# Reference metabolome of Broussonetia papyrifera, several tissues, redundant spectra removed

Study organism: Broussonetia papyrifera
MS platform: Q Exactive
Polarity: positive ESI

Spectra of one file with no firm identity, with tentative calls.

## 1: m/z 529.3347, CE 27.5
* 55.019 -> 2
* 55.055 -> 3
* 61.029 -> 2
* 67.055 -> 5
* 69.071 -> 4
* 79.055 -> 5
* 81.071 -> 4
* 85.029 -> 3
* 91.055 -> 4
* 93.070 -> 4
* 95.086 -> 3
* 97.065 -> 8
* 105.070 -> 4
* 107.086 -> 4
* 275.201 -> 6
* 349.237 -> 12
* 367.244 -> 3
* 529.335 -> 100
By mass alone: 107.086 C8H11+, 105.070 C8H9+, 97.065 C6H9O+, 95.086 C7H11+, 93.070 C7H9+, 91.055 C7H7+, 85.029 C4H5O2+, 81.071 C6H9+. Commonly read as 91.055 (benzyl or tropylium), though other structures fit. No formula scored well. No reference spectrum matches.

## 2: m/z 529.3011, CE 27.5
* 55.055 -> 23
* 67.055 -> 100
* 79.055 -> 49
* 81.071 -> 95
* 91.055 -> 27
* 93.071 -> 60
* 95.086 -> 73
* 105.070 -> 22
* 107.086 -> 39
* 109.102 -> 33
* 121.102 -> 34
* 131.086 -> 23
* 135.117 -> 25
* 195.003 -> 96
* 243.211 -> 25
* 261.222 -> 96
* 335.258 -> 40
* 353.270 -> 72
C27H45O10+; most likely C27H44O10 as [M+H]+. No structure assigned. Likely class: Fatty Acyls. Estimated probability 0.82.
Assigned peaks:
- 55.055 C4H7+
- 67.055 C5H7+
- 79.055 C6H7+
- 81.071 C6H9+
- 91.055 C7H7+
- 93.071 C7H9+
- 95.086 C7H11+
- 105.070 C8H9+
- 107.086 C8H11+
- 109.102 C8H13+
- 121.102 C9H13+
- 131.086 C10H11+
- 135.117 C10H15+
- 243.211 C18H27+
- 261.222 C18H29O+
- 335.258 C21H35O3+
- 353.270 C21H37O4+
Ranked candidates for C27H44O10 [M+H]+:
- 0.13 CCC=CCC=CCC=CCCCCCCCC(=O)OCC(O)COC1OC(C(=O)O)C(O)C(O)C1O (in silico)
- 0.87 other

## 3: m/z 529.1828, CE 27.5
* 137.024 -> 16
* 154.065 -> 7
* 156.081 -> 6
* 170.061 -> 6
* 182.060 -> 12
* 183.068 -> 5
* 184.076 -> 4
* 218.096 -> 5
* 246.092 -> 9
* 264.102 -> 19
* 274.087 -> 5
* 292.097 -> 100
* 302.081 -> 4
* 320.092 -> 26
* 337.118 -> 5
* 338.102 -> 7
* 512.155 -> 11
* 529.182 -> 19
By mass alone: 156.081 C11H10N+. Tentative formulas, best first: C26H29N2O10+ 0.45. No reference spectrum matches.

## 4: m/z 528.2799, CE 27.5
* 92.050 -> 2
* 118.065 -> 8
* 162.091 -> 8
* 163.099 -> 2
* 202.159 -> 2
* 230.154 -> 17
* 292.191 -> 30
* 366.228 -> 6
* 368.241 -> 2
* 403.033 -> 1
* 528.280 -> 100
Best ion formula, uncertain: C26H42NO10+. Estimated probability 0.77.
Assigned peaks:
- 92.050 C6H6N+
- 118.065 C8H8N+
- 162.091 C10H12NO+
- 202.159 C14H20N+
- 230.154 C15H20NO+
- 292.191 C17H26NO3+
- 366.228 C20H32NO5+
- 528.280 C26H42NO10+ precursor

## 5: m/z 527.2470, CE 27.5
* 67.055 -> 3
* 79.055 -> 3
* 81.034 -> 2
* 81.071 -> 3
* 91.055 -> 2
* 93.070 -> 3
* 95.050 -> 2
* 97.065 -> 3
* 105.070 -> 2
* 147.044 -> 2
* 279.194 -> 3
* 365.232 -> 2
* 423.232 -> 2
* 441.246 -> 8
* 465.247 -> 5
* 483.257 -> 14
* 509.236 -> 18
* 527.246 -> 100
C24H40NaO11+; most likely C24H40O11 as [M+Na]+. No structure assigned. Estimated probability 0.82.
Assigned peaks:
- 67.055 C5H7+
- 79.055 C6H7+
- 81.034 C5H5O+
- 81.071 C6H9+
- 91.055 C7H7+
- 93.070 C7H9+
- 95.050 C6H7O+
- 97.065 C6H9O+
- 105.070 C8H9+
- 147.044 C9H7O2+
- 279.194 C15H28NaO3+
- 365.232 C21H33O5+
- 441.246 C21H38NaO8+ loss of C3H2O3
- 465.247 C23H38NaO8+ loss of CH2O3
- 483.257 C23H40NaO9+ loss of CO2
- 527.246 C24H40NaO11+ precursor

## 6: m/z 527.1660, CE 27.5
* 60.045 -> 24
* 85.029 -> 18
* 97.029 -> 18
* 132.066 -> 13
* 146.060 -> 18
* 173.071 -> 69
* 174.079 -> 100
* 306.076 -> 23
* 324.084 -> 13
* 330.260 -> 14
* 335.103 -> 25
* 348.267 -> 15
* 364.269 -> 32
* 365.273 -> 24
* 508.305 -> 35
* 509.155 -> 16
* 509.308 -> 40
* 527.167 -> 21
By mass alone: 173.071 C10H9N2O+, 146.060 C9H8NO+, 132.066 C5H10NO3+, 97.029 C5H5O2+, 85.029 C4H5O2+. No formula scored well. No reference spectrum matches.

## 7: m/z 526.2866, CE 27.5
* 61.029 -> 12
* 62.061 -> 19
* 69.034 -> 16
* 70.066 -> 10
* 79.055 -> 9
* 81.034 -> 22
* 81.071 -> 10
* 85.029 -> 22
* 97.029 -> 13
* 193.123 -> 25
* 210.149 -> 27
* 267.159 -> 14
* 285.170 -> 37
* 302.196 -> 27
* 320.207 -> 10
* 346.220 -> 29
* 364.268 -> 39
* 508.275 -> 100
C23H44NO12+; most likely C23H43NO12 as [M+H]+. No structure assigned. Estimated probability 0.83.
Assigned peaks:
- 61.029 C2H5O2+
- 62.061 C2H8NO+
- 69.034 C4H5O+
- 70.066 C4H8N+
- 79.055 C6H7+
- 81.034 C5H5O+
- 81.071 C6H9+
- 85.029 C4H5O2+
- 97.029 C5H5O2+
- 193.123 C12H17O2+
- 210.149 C12H20NO2+
- 267.159 C15H23O4+
- 285.170 C15H25O5+
- 302.196 C15H28NO5+
- 508.275 C23H42NO11+ loss of H2O

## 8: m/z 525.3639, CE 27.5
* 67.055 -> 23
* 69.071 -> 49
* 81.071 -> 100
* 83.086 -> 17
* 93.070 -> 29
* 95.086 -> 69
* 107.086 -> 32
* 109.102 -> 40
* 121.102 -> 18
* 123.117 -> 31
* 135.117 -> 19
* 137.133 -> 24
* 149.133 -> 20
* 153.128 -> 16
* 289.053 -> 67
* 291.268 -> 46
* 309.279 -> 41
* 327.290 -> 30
By mass alone: 153.128 C10H17O+, 149.133 C11H17+, 137.133 C10H17+, 135.117 C10H15+, 123.117 C9H15+, 121.102 C9H13+, 109.102 C8H13+, 107.086 C8H11+, 95.086 C7H11+, 93.070 C7H9+, 83.086 C6H11+, 81.071 C6H9+. No formula scored well. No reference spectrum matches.

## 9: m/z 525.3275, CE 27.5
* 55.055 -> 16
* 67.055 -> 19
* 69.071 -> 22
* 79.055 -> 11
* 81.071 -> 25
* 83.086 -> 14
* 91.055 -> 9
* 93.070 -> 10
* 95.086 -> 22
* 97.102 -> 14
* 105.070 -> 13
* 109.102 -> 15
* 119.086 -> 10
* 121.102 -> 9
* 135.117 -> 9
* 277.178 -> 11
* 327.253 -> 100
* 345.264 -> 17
Precursor loses C6H12O6 to 345.264. Tentative formulas, best first: C25H49O11+ 0.55. The first would be C25H48O11 as [M+H]+. Under C25H49O11+: fragments: 345.264 C19H37O5+, 327.253 C19H35O4+, 135.117 C10H15+, 121.102 C9H13+, 119.086 C9H11+, 109.102 C8H13+, 105.070 C8H9+, 97.102 C7H13+, 95.086 C7H11+, 93.070 C7H9+, 91.055 C7H7+, 83.086 C6H11+, 81.071 C6H9+, 79.055 C6H7+, 69.071 C5H9+, 67.055 C5H7+, 55.055 C4H7+. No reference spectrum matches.

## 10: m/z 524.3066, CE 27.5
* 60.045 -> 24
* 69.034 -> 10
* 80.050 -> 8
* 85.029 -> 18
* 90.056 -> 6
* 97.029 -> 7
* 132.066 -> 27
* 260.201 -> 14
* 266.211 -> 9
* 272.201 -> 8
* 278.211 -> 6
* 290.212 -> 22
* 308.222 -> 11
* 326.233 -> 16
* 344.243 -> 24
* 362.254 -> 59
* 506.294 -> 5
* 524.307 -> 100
C24H46NO11+; most likely C24H45NO11 as [M+H]+. No structure assigned. Likely class: Fatty Acyls. Estimated probability 0.98.
Assigned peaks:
- 60.045 C2H6NO+
- 69.034 C4H5O+
- 80.050 C5H6N+
- 85.029 C4H5O2+
- 90.056 C3H8NO2+
- 97.029 C5H5O2+
- 132.066 C5H10NO3+
- 260.201 C17H26NO+
- 266.211 C16H28NO2+
- 326.233 C18H32NO4+
- 344.243 C18H34NO5+
- 524.307 C24H46NO11+ precursor

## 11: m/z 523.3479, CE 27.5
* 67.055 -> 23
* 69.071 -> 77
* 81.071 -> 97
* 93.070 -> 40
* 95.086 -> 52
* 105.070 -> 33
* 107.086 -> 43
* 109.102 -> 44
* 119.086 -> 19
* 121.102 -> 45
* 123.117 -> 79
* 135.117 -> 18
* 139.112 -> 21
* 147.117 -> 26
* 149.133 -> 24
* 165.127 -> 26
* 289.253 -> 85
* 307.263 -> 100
By mass alone: 165.127 C11H17O+, 149.133 C11H17+, 139.112 C9H15O+, 123.117 C9H15+, 121.102 C9H13+, 119.086 C9H11+, 109.102 C8H13+, 107.086 C8H11+, 105.070 C8H9+, 95.086 C7H11+, 93.070 C7H9+, 81.071 C6H9+. No formula scored well. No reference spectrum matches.

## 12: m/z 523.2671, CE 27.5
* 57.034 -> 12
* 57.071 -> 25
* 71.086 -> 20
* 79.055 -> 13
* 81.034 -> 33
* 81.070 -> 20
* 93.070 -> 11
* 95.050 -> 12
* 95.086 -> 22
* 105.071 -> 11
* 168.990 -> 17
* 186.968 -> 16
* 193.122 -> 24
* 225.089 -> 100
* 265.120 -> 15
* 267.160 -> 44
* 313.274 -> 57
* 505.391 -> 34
By mass alone: 105.071 C8H9+, 95.086 C7H11+, 95.050 C6H7O+, 93.070 C7H9+, 81.070 C6H9+, 81.034 C5H5O+, 79.055 C6H7+. No formula scored well. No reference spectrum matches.

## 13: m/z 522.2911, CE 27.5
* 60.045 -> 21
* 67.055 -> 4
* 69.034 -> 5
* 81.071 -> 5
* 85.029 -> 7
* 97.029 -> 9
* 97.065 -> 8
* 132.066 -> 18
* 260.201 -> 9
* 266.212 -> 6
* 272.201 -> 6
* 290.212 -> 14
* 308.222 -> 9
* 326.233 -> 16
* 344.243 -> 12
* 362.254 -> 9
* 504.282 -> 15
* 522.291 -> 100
C24H44NO11+; most likely C24H43NO11 as [M+H]+. No structure assigned. Estimated probability 0.85.
Assigned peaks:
- 60.045 C2H6NO+
- 67.055 C5H7+
- 69.034 C4H5O+
- 81.071 C6H9+
- 85.029 C4H5O2+
- 97.029 C5H5O2+
- 97.065 C6H9O+
- 132.066 C5H10NO3+
- 260.201 C17H26NO+
- 266.212 C16H28NO2+
- 308.222 C18H30NO3+
- 326.233 C18H32NO4+
- 344.243 C18H34NO5+
- 362.254 C18H36NO6+
- 504.282 C24H42NO10+ loss of H2O
- 522.291 C24H44NO11+ precursor

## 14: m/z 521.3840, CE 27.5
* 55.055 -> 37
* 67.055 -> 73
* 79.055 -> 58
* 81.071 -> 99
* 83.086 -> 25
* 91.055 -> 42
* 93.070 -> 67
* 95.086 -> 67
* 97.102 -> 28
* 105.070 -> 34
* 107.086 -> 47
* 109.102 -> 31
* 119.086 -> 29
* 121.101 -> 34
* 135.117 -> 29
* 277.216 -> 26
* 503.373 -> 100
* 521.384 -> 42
Best ion formula, uncertain: C31H53O6+. Estimated probability 0.78.
Assigned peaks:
- 55.055 C4H7+
- 67.055 C5H7+
- 79.055 C6H7+
- 81.071 C6H9+
- 83.086 C6H11+
- 91.055 C7H7+
- 93.070 C7H9+
- 95.086 C7H11+
- 97.102 C7H13+
- 105.070 C8H9+
- 107.086 C8H11+
- 109.102 C8H13+
- 119.086 C9H11+
- 121.101 C9H13+
- 135.117 C10H15+
- 277.216 C18H29O2+
- 521.384 C31H53O6+ precursor

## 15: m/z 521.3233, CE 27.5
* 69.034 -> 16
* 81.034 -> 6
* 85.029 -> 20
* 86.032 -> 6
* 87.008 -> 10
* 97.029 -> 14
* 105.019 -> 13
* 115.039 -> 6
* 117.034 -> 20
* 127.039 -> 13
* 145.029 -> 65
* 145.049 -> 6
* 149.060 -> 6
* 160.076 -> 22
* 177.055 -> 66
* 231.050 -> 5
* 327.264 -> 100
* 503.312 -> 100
By mass alone: 160.076 C10H10NO+, 127.039 C6H7O3+, 115.039 C5H7O3+, 105.019 C3H5O4+, 97.029 C5H5O2+, 87.008 C3H3O3+, 85.029 C4H5O2+, 81.034 C5H5O+. Tentative formulas, best first: C28H45N2O7+ 0.44. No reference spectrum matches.
